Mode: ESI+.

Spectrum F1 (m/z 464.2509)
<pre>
• 70.0655/999 <C4H8N+>
• 98.0602/509 <C5H8NO+>
• 116.0707/84 <C5H10NO2+>
• 126.0551/690 <C6H8NO2+>
• 127.0868/364 <C6H11N2O+>
• 139.8434/50
• 155.0276/61
• 155.0817/448 <C7H11N2O2+>
• 167.1181/218 <C9H15N2O+>
• 173.0923/968 <C7H13N2O3+>
• 195.1131/374 <C10H15N2O2+>
• 213.1238/392 <C10H17N2O3+>
• 252.1349/139 <C12H18N3O3+>
• 270.1454/984 <C12H20N3O4+>
• 310.1768/567 <C15H24N3O4+>
• 367.1982/361 <C17H27N4O5+ loss of C5H7NO>
• 464.2520/632 <C22H34N5O6+ precursor>
</pre>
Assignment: [M+H]+ of C22H33N5O6; probably O=C(O)CNC(=O)C1CCCN1C(=O)C1CCCN1C(=O)C1CCCN1C(=O)C1CCCN1 or a near isomer. Class: Polypeptides. Observed at 0.9 min.
Chance of each structure for C22H33N5O6 [M+H]+: O=C(O)CNC(=O)C1CCCN1C(=O)C1CCCN1C(=O)C1CCCN1C(=O)C1CCCN1 0.72 | something else 0.28

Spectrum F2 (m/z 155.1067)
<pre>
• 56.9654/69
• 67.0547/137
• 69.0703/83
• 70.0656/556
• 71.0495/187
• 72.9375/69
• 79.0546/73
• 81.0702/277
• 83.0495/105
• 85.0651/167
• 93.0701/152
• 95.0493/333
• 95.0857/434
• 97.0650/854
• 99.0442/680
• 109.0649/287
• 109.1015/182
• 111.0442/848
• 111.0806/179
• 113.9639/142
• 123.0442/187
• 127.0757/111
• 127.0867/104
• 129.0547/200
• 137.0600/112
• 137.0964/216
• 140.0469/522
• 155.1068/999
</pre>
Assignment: Losses from the precursor: H2O to 137.0964, C2H6O to 109.0649, C4H8 to 99.0442, C2H4O2 to 95.0857. Small ions: 137.0964 C9H13O+, 127.0867 C6H11N2O+, 127.0757 C7H11O2+, 111.0806 C7H11O+, 111.0442 C6H7O2+, 109.1015 C8H13+, 109.0649 C7H9O+, 99.0442 C5H7O2+, 97.0650 C6H9O+, 95.0857 C7H11+, 95.0493 C6H7O+, 93.0701 C7H9+, 85.0651 C5H9O+, 83.0495 C5H7O+, 81.0702 C6H9+, 79.0546 C6H7+, 71.0495 C4H7O+, 69.0703 C5H9+, 67.0547 C5H7+. No formula scored well. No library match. Observed at 1.1 min.

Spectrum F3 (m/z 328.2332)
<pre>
• 70.0655/45
• 87.0445/43 <C4H7O2+>
• 89.0599/999 <C4H9O2+>
• 133.0860/726 <C6H13O3+>
• 177.1126/258 <C8H17O4+>
• 195.1231/47 <C8H19O5+>
• 239.1492/49 <C10H23O6+ loss of C4H11NO>
• 283.1757/989 <C12H27O7+ loss of C2H7N>
• 283.2071/50
• 328.2352/46 <C14H34NO7+ precursor>
</pre>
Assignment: [M+NH4]+ of C14H30O7; best candidate, uncertain: CCOCCOCCOCCOCCOCCOCCO. Class: Organooxygen compounds. Observed at 1.2 min.
Chance of each structure for C14H30O7 [M+NH4]+: CCOCCOCCOCCOCCOCCOCCO 0.63 | something else 0.37

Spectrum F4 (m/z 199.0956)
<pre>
• 61.0401/87
• 71.0494/57 <C4H7O+>
• 91.0544/74 <C7H7+>
• 93.0700/167 <C7H9+>
• 95.0493/170 <C6H7O+>
• 103.0544/44 <C8H7+ loss of C2H8O4>
• 121.0650/227 <C8H9O+ loss of C2H6O3>
• 123.0443/77 <C7H7O2+ loss of C3H8O2>
• 135.0806/43 <C9H11O+ loss of CH2O2 + H2O>
• 139.0754/58 <C8H11O2+ loss of C2H4O2>
• 139.1119/258
• 140.0469/446 <C7H8O3+•>
• 149.0601/73 <C9H9O2+ loss of CH6O2>
• 153.0913/59 <C9H13O2+ loss of CH2O2>
• 155.0703/91 <C8H11O3+ loss of C2H4O>
• 166.0627/133 <C9H10O3+•>
• 181.0861/999 <C10H13O3+ loss of H2O>
• 199.0946/286 <C10H15O4+ precursor>
</pre>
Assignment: Likely formula C10H14O4 ([M+H]+, ion C10H15O4+). Observed at 1.3 min.

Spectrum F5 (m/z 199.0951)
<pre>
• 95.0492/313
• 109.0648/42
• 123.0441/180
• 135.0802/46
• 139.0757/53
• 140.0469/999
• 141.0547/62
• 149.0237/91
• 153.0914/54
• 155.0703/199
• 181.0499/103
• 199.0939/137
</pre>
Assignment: Small ions: 155.0703 C8H11O3+, 153.0914 C9H13O2+, 141.0547 C7H9O3+, 139.0757 C8H11O2+, 123.0441 C7H7O2+, 95.0492 C6H7O+. No formula scored well. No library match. Observed at 0.7 min.

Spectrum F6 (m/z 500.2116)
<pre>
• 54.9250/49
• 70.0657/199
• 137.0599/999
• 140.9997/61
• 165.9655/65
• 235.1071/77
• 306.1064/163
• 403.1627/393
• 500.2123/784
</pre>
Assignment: Small ions: 137.0599 C8H9O2+, 70.0657 C4H8N+. Often a marker: 70.0657 (proline immonium); isomers are possible. No formula scored well. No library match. Observed at 0.7 min.

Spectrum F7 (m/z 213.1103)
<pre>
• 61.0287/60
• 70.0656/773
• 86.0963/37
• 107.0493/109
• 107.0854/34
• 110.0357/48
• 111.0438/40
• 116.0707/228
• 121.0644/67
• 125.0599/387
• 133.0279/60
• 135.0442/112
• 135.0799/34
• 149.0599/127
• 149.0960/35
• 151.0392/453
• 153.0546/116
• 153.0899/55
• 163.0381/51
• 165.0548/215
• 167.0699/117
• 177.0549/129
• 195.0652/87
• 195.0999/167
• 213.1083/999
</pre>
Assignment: Losses from the precursor: H2O to 195.0999. Small ions: 153.0546 C8H9O3+, 125.0599 C7H9O2+, 111.0438 C6H7O2+, 107.0493 C7H7O+, 70.0656 C4H8N+, 61.0287 C2H5O2+. Often a marker: 70.0656 (proline immonium); isomers are possible. No formula scored well. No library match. Observed at 0.9 min.

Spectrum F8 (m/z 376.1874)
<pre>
• 70.0655/999 <C4H8N+>
• 98.0602/61 <C5H8NO+>
• 116.0707/158 <C5H10NO2+>
• 136.0758/449 <C8H10NO+>
• 213.1236/642 <C10H17N2O3+>
• 233.1288/293 <C13H17N2O2+>
• 261.1235/247 <C14H17N2O3+>
• 376.1877/81 <C19H26N3O5+ precursor>
</pre>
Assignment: [M+H]+ of C19H25N3O5; probably Tyr-Pro-Pro, NC(Cc1ccc(O)cc1)C(=O)N1CCCC1C(=O)N1CCCC1C(=O)O or a near isomer. Class: Polypeptides. Observed at 1.1 min.
Chance of each structure for C19H25N3O5 [M+H]+: Tyr-Pro-Pro, NC(Cc1ccc(O)cc1)C(=O)N1CCCC1C(=O)N1CCCC1C(=O)O 0.75 | something else 0.25

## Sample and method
Organism: Homo sapiens
MS platform: Q Exactive
Preparation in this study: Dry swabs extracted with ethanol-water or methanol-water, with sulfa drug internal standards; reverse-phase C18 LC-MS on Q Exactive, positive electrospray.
Sample metadata: material: saliva swab; method: C18 reverse phase, positive ESI, Q Exactive; time: day 33; treatment: bacteriophage therapy with antibiotics; extract: methanol-water (4:1); clinical group: Staphylococcus aureus device infection
Data set: Bacteriophage
